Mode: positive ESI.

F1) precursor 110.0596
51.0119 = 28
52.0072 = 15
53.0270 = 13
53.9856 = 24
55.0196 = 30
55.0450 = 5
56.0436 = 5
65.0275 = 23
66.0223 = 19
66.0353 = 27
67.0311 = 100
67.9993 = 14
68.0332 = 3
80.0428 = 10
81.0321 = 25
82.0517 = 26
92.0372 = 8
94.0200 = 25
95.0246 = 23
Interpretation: Ion formula probably C6H8NO+. This scan alone may not settle the call. Much of the strong signal is not assigned to this ion. Retention 0.4 min.

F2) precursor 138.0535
51.0217 = 95 <C4H3+>
52.0306 = 52
55.9340 = 100
56.9638 = 42
60.9883 = 33
64.9671 = 9
65.0299 = 36
65.0400 = 47 <C5H5+>
66.0349 = 45 <C4H4N+>
66.0446 = 34
67.0391 = 21
67.9348 = 7
77.0388 = 11 <C6H5+>
78.0330 = 60 <C5H4N+>
79.0441 = 37
81.9360 = 25
92.0495 = 46 <C6H6N+>
93.0541 = 38
98.8973 = 16
Interpretation: Composition C7H8NO2+; not identified further. Likely class: Pyridines and derivatives. This scan alone may not settle the call. Confidence 0.98. Retention 0.3 min.

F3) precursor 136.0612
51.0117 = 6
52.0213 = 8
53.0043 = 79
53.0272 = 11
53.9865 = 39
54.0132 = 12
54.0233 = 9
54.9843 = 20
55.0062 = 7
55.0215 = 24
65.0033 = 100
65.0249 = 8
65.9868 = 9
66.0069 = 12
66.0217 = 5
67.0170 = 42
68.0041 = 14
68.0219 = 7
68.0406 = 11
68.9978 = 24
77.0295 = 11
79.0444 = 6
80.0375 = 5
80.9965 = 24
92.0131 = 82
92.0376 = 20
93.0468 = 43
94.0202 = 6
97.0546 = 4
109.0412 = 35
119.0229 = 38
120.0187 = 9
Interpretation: Ion formula probably C5H6N5+. This scan alone may not settle the call. Much of the strong signal is not assigned to this ion. Retention 0.4 min.

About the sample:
Species: Antarctic bacteria
Instrument: Agilent QTOF
Sample: treatment: untreated control; medium: YEME
Study: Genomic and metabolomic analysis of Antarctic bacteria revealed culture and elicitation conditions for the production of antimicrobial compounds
Keywords: Metabolome, Antarctic, Bacteria
